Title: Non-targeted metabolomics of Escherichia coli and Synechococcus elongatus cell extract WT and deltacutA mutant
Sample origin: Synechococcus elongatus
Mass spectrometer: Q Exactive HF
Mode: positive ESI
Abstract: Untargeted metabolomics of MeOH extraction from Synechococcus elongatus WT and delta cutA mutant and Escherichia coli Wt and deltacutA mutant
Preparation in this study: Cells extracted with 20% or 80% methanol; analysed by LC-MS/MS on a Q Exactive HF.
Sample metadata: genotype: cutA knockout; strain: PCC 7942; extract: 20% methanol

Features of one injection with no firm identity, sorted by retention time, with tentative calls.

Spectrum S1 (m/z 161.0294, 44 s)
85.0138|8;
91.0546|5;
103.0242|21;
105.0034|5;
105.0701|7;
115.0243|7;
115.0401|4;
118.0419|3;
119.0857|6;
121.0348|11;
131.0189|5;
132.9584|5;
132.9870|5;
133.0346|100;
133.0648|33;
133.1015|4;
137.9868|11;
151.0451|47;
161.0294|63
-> Reads as magnesium adduct ion (MgC4H9O5+). This scan alone may not settle the call.

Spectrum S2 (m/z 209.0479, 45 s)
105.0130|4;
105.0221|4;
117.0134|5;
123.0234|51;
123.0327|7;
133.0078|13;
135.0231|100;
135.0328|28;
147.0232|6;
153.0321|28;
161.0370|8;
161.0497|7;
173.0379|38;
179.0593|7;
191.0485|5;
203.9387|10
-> Reads as calcium adduct ion (CaC9H13O3+).

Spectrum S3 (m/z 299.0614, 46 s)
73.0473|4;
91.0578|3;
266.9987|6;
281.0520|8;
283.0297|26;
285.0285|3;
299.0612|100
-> Reads as metal adduct ion.

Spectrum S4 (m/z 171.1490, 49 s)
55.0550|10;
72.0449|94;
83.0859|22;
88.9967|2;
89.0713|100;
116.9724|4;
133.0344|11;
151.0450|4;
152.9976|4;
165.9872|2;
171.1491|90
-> Likely formula C9H18N2O ([M+H]+, ion C9H19N2O+).
Structure candidates for C9H18N2O [M+H]+, most likely first: 0.28 3-Cyclohexyl-1,1-dimethylurea, CN(C)C(=O)NC1CCCCC1; 0.72 something else
Peaks: 55.0550 C4H7+ loss of C5H12N2O; 72.0449 C3H6NO+ loss of C6H13N; 83.0859 C6H11+ loss of C3H8N2O; 89.0713 C3H9N2O+ loss of C6H10; 171.1491 precursor

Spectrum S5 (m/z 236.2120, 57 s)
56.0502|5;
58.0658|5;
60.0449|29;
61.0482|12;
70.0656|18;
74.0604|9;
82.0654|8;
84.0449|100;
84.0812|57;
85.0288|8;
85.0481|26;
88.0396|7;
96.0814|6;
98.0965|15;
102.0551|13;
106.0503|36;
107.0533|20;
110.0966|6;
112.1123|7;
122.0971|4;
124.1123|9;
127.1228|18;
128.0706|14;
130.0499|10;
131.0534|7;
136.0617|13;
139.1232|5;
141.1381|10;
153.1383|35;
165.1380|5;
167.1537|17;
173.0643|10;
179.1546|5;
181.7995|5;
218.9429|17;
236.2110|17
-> The ion is C14H26N3+. This scan alone may not settle the call. Much of the strong signal is not assigned to this ion.

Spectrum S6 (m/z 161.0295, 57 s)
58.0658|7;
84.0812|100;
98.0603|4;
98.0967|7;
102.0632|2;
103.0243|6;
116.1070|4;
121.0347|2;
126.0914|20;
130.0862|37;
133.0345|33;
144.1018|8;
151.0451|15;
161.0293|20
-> Reads as magnesium adduct ion (MgC4H9O5+). This scan alone may not settle the call.

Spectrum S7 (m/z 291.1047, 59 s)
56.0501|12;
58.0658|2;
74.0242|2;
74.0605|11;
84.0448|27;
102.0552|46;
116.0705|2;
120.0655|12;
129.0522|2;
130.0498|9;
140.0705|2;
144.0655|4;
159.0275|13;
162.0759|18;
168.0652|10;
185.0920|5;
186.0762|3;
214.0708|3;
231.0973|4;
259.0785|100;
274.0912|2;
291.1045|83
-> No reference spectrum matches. No confident formula. Neutral losses: CH4O to 259.0785. Low-mass fragments fit 168.0652 C8H10NO3+, 162.0759 C6H12NO4+, 130.0498 C5H8NO3+, 120.0655 C4H10NO3+, 102.0552 C4H8NO2+, 84.0448 C4H6NO+, 74.0605 C3H8NO+. Commonly read as 84.0448 (glutamate or glutamine fragment), though other structures fit.

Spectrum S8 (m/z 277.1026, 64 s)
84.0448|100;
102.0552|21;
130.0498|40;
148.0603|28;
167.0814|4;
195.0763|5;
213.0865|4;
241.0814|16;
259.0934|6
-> [M+H]+ of C10H16N2O7; a weak lead is Glu-glu, NC(CCC(=O)O)C(=O)NC(CCC(=O)O)C(=O)O or something close to it. Class: Carboxylic acids and derivatives.
Structure candidates for C10H16N2O7 [M+H]+, most likely first: 0.70 Glu-glu, NC(CCC(=O)O)C(=O)NC(CCC(=O)O)C(=O)O; 0.07 .gamma.-Glutamyl-L-glutamic Acid, NC(CCC(=O)NC(CCC(=O)O)C(=O)O)C(=O)O; 0.23 something else
Peaks: 84.0448 C4H6NO+ loss of C6H11NO6; 102.0552 C4H8NO2+ loss of C6H9NO5; 130.0498 C5H8NO3+ loss of C5H9NO4; 148.0603 C5H10NO4+ loss of C5H7NO3; 195.0763 C9H11N2O3+ loss of CH6O4; 213.0865 C9H13N2O4+ loss of CH2O2 + H2O; 241.0814 C10H13N2O5+ loss of 2 H2O; 259.0934 C10H15N2O6+ loss of H2O

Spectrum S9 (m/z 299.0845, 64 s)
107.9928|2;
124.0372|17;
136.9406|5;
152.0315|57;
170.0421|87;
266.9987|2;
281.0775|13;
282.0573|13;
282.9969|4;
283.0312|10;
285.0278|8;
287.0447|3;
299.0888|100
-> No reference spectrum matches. Ranked ion formulas (unconfirmed): C10H16N2NaO7+, score 0.73. Top candidate: [M+Na]+ of C10H16N2O7. If C10H16N2NaO7+: main product ions: 170.0421 C5H9NNaO4+, 152.0315 C5H7NNaO3+, 124.0372 C4H7NNaO2+. Neutral losses: C5H7NO3 to 170.0421.

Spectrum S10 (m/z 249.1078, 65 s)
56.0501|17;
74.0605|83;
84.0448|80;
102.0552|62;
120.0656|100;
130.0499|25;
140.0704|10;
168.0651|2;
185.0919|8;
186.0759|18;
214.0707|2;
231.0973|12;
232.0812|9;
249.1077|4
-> Likely gamma-glutamylthreonine, CC(O)C(NC(=O)CCC(N)C(=O)O)C(=O)O (C9H16N2O6, [M+H]+). Class: Carboxylic acids and derivatives.
Structure candidates for C9H16N2O6 [M+H]+, most likely first: 0.77 gamma-glutamylthreonine, CC(O)C(NC(=O)CCC(N)C(=O)O)C(=O)O; 0.23 something else
Peaks: 56.0501 C3H6N+ loss of C6H11NO6; 74.0605 C3H8NO+ loss of C6H9NO5; 84.0448 C4H6NO+ loss of C5H11NO5; 102.0552 C4H8NO2+ from *CCC(N)C(=O)O; 120.0656 C4H10NO3+ from *NC(C(=O)O)C(C)O; 130.0499 C5H8NO3+ from *C(=O)CCC(N)C(=O)O; 140.0704 C7H10NO2+ loss of C2H7NO4; 185.0919 C8H13N2O3+ loss of CH2O2 + H2O; 186.0759 C8H12NO4+ loss of CH5NO2; 231.0973 C9H15N2O5+ loss of H2O; 232.0812 C9H14NO6+ loss of NH3; 249.1077 precursor

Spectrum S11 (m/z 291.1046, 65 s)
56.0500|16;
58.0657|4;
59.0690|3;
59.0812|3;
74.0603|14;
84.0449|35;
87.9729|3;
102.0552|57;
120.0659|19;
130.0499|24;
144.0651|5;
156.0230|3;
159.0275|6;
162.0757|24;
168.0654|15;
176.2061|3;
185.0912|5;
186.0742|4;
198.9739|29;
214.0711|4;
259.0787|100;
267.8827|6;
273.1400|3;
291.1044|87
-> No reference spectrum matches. No confident formula. Neutral losses: CH4O to 259.0787. Low-mass fragments fit 168.0654 C8H10NO3+, 130.0499 C5H8NO3+, 102.0552 C4H8NO2+, 84.0449 C4H6NO+, 74.0603 C3H8NO+. Commonly read as 84.0449 (glutamate or glutamine fragment), though other structures fit.

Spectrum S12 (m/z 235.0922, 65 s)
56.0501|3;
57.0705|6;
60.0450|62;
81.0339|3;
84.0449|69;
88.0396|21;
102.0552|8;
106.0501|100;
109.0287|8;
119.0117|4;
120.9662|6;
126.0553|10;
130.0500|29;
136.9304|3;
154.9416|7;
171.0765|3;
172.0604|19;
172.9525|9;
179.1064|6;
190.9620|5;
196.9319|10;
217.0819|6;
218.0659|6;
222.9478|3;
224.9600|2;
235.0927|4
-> [M+H]+ of C8H14N2O6; a weak lead is H-glu-ser-oh, NC(CCC(=O)O)C(=O)NC(CO)C(=O)O or something close to it. Class: Carboxylic acids and derivatives.
Structure candidates for C8H14N2O6 [M+H]+, most likely first: 0.66 H-glu-ser-oh, NC(CCC(=O)O)C(=O)NC(CO)C(=O)O; 0.03 NC(CCC(=O)NC(CO)C(=O)O)C(=O)O; 0.31 something else
Peaks: 57.0705 C4H9+ loss of C4H6N2O6; 60.0450 C2H6NO+ loss of C6H9NO5; 84.0449 C4H6NO+ loss of C4H9NO5; 88.0396 C3H6NO2+ loss of C5H9NO4; 102.0552 C4H8NO2+ loss of C4H7NO4; 106.0501 C3H8NO3+ loss of C5H7NO3; 109.0287 C6H5O2+ loss of C2H10N2O4; 126.0553 C6H8NO2+ loss of C2H7NO4; 130.0500 C5H8NO3+ loss of C3H7NO3; 172.0604 C7H10NO4+ loss of CH5NO2; 217.0819 C8H13N2O5+ loss of H2O; 218.0659 C8H12NO6+ loss of NH3; 235.0927 precursor

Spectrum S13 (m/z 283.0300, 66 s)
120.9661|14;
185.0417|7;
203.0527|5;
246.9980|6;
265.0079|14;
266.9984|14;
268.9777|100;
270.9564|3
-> Reads as inorganic or metal-containing ion.

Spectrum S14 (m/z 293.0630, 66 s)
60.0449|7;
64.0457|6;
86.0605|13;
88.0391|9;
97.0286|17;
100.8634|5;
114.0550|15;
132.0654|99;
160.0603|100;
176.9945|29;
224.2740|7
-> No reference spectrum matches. No confident formula. Low-mass fragments fit 160.0603 C6H10NO4+, 132.0654 C5H10NO3+, 114.0550 C5H8NO2+, 97.0286 C5H5O2+, 88.0391 C3H6NO2+, 86.0605 C4H8NO+.

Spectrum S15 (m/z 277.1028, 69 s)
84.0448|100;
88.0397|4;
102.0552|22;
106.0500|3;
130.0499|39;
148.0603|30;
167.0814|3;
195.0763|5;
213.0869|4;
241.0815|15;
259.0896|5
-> [M+H]+ of C10H16N2O7; a weak lead is Glu-glu, NC(CCC(=O)O)C(=O)NC(CCC(=O)O)C(=O)O or something close to it. Class: Carboxylic acids and derivatives.
Structure candidates for C10H16N2O7 [M+H]+, most likely first: 0.70 Glu-glu, NC(CCC(=O)O)C(=O)NC(CCC(=O)O)C(=O)O; 0.07 .gamma.-Glutamyl-L-glutamic Acid, NC(CCC(=O)NC(CCC(=O)O)C(=O)O)C(=O)O; 0.23 something else
Peaks: 84.0448 C4H6NO+ loss of C6H11NO6; 88.0397 C3H6NO2+ loss of C7H11NO5; 102.0552 C4H8NO2+ loss of C6H9NO5; 130.0499 C5H8NO3+ loss of C5H9NO4; 148.0603 C5H10NO4+ loss of C5H7NO3; 195.0763 C9H11N2O3+ loss of CH6O4; 241.0815 C10H13N2O5+ loss of 2 H2O

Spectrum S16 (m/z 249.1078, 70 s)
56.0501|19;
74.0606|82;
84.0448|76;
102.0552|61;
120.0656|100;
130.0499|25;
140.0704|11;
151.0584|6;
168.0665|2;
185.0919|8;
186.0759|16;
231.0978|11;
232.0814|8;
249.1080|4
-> Likely gamma-glutamylthreonine, CC(O)C(NC(=O)CCC(N)C(=O)O)C(=O)O (C9H16N2O6, [M+H]+).
Structure candidates for C9H16N2O6 [M+H]+, most likely first: 0.77 gamma-glutamylthreonine, CC(O)C(NC(=O)CCC(N)C(=O)O)C(=O)O; 0.23 something else
Peaks: 56.0501 C3H6N+ loss of C6H11NO6; 74.0606 C3H8NO+ loss of C6H9NO5; 84.0448 C4H6NO+ loss of C5H11NO5; 102.0552 C4H8NO2+ from *CCC(N)C(=O)O; 120.0656 C4H10NO3+ from *NC(C(=O)O)C(C)O; 130.0499 C5H8NO3+ from *C(=O)CCC(N)C(=O)O; 140.0704 C7H10NO2+ loss of C2H7NO4; 185.0919 C8H13N2O3+ loss of CH2O2 + H2O; 186.0759 C8H12NO4+ loss of CH5NO2; 231.0978 C9H15N2O5+ loss of H2O; 232.0814 C9H14NO6+ loss of NH3; 249.1080 precursor
